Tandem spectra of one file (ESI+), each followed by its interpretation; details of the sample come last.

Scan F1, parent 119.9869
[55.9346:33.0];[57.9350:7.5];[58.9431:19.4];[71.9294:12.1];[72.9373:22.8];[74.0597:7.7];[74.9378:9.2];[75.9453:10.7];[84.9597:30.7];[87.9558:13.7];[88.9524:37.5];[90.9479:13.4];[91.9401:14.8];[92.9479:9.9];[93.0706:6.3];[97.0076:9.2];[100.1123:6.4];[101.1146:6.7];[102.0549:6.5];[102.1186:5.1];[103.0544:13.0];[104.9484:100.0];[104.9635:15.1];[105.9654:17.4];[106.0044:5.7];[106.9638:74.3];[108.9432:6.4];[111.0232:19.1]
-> Likely inorganic or metal-containing ion. The spectrum may be mixed. It comes off at 478 s. Energy setting: 32.

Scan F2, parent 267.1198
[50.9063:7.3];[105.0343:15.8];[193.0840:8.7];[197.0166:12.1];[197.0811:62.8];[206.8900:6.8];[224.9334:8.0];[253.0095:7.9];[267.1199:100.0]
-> Best ion formula, uncertain: C12H20NaO5+. Another ion of the same compound would help confirm this. It comes off at 479 s. Energy setting: 32.
Annotated peaks: m/z 105.0343 C7H5O+; m/z 193.0840 C9H14NaO3+; m/z 197.0811 C10H13O4+; m/z 267.1199 precursor

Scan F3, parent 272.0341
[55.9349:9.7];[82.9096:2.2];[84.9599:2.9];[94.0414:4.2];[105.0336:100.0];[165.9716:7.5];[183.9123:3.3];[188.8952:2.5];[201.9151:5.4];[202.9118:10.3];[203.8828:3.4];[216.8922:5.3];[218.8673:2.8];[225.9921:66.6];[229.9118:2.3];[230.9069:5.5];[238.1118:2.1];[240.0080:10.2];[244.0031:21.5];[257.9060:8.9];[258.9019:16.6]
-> Likely inorganic or metal-containing ion. This scan alone may not settle the call. It comes off at 479 s. Energy setting: 32.

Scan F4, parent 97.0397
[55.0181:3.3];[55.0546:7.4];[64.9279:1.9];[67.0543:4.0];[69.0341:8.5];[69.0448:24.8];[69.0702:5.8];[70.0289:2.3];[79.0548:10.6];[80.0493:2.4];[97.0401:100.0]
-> Ion C4H5N2O+, likely [M+H]+ of C4H4N2O; structure open. The spectrum may be mixed. It comes off at 481 s. Energy setting: 32.

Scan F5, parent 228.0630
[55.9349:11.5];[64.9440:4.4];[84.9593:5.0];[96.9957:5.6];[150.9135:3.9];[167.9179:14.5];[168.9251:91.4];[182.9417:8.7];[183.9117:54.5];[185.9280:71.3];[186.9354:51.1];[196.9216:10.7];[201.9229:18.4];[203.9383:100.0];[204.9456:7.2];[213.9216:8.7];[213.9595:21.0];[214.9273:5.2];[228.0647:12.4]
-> Likely inorganic or metal-containing ion. The spectrum may be mixed. It comes off at 474 s. Energy setting: 32.

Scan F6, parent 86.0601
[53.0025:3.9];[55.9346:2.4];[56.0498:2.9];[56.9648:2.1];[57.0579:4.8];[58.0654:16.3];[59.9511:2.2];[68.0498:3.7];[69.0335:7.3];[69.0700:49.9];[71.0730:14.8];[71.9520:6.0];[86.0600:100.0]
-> Ion formula C4H8NO+; adduct and structure open. May be an in-source fragment. The spectrum may be mixed. It comes off at 481 s. Energy setting: 32.

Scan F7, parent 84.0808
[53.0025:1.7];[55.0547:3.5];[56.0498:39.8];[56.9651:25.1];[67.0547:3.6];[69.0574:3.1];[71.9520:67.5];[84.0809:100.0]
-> Ion formula C5H10N+; adduct and structure open. The spectrum may be mixed. It comes off at 480 s. Energy setting: 32.

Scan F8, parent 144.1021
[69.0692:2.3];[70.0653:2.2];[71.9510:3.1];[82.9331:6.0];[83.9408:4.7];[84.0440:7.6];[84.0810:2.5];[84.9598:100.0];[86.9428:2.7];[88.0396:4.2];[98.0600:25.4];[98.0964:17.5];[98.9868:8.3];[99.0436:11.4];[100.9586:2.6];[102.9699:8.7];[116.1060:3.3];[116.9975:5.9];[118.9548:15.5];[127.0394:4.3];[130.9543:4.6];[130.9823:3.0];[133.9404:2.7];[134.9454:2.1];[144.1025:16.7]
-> Ion formula C7H14NO2+; adduct and structure open. Some main peaks are unassigned, so the spectrum may be mixed. The spectrum may be mixed. It comes off at 482 s. Energy setting: 32.

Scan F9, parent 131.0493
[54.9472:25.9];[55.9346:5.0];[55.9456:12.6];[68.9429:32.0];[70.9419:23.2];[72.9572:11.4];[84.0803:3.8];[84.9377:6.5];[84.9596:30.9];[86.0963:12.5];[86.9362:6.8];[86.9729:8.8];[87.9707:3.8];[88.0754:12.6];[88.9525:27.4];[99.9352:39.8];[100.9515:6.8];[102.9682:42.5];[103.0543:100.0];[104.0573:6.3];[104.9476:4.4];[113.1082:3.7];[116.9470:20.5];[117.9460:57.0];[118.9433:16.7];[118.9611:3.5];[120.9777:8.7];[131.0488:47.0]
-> Precursor loses CO to 103.0543. Fragments with one fitting formula: 103.0543 C8H7+. The spectrum may be mixed. It comes off at 474 s. Energy setting: 32.

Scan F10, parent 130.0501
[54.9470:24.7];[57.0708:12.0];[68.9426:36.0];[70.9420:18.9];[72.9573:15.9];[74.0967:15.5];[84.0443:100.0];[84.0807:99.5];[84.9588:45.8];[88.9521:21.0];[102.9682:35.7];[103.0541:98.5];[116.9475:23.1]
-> [M+H-H2O]+ of C5H9NO4; best candidate, uncertain: glutamic acid, NC(CCC(=O)O)C(=O)O. The spectrum may be mixed. It comes off at 475 s. Energy setting: 32.

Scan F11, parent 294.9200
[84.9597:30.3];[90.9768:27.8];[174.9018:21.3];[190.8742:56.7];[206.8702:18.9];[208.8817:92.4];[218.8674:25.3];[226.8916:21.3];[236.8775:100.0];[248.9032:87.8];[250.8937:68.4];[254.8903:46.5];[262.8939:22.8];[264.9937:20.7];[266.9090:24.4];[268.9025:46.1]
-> Likely inorganic or metal-containing ion. It comes off at 480 s. Energy setting: 32.

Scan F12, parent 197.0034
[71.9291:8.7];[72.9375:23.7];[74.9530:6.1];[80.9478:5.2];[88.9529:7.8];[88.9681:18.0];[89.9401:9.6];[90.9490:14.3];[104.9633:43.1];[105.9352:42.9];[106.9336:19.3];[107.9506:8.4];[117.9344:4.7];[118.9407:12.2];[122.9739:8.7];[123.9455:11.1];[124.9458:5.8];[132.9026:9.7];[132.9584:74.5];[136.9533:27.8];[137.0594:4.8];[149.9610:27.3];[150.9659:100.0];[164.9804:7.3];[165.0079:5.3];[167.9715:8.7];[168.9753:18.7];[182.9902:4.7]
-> Likely inorganic or metal-containing ion. The spectrum may be mixed. It comes off at 481 s. Energy setting: 32.

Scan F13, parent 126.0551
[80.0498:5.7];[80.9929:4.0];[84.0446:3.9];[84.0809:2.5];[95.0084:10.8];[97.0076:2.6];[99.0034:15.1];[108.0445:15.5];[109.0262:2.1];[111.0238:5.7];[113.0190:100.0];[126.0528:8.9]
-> Best ion formula, uncertain: C6H8NO2+. Some main peaks are unassigned, so the spectrum may be mixed. The spectrum may be mixed. It comes off at 474 s. Energy setting: 32.

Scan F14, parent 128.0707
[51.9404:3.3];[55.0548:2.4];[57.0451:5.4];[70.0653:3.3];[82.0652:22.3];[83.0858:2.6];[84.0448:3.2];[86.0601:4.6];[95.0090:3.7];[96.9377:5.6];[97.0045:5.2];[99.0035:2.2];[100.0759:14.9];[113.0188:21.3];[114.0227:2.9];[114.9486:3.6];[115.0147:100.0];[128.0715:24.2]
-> Ion formula C6H10NO2+; adduct and structure open. This scan alone may not settle the call. Some main peaks are unassigned, so the spectrum may be mixed. The spectrum may be mixed. It comes off at 478 s. Energy setting: 32.

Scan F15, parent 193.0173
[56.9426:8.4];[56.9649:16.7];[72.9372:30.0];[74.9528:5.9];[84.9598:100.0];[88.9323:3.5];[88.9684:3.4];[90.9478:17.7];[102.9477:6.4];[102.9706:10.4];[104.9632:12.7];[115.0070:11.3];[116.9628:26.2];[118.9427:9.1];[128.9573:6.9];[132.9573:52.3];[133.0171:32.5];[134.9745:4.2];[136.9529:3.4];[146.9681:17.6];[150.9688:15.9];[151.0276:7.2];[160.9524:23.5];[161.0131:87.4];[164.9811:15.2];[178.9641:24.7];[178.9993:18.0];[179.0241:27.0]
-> Likely inorganic or metal-containing ion. The spectrum may be mixed. It comes off at 479 s. Energy setting: 32.

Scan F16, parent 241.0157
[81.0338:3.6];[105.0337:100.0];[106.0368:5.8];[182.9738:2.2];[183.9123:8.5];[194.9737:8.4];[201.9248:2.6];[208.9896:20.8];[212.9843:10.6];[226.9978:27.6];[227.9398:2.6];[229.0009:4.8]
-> Precursor loses C2H4 to 212.9843, CH4O to 208.9896. It comes off at 477 s. Energy setting: 32.

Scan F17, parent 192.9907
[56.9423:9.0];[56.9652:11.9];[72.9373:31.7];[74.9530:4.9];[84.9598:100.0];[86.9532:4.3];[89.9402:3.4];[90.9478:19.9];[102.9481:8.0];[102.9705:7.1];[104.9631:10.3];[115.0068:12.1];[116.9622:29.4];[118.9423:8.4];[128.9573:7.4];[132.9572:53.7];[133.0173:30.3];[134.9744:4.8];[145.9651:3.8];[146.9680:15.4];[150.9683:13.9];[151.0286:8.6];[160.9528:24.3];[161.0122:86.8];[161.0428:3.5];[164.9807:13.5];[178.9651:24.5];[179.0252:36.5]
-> Likely inorganic or metal-containing ion. The spectrum may be mixed. It comes off at 476 s. Energy setting: 32.

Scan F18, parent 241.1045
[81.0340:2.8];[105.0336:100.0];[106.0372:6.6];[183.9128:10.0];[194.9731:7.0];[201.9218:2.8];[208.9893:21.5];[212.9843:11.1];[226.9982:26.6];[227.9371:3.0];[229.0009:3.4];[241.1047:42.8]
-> No annotation. The spectrum may be mixed. It comes off at 479 s. Energy setting: 32.

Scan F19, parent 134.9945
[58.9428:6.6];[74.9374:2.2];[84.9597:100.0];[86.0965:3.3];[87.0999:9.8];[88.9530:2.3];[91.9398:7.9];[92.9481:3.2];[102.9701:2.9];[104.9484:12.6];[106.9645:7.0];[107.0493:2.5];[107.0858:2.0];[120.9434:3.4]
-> Likely inorganic or metal-containing ion. It comes off at 478 s. Energy setting: 32.

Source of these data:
Organism or sample type: Homo sapiens
Mass spectrometer: Thermo Q Exactive HF-X Orbitrap
Preparation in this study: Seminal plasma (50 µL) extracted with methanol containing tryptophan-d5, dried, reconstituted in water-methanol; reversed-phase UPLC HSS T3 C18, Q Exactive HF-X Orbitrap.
Run type: standard
Material: NIST SRM 1950 blood plasma
Run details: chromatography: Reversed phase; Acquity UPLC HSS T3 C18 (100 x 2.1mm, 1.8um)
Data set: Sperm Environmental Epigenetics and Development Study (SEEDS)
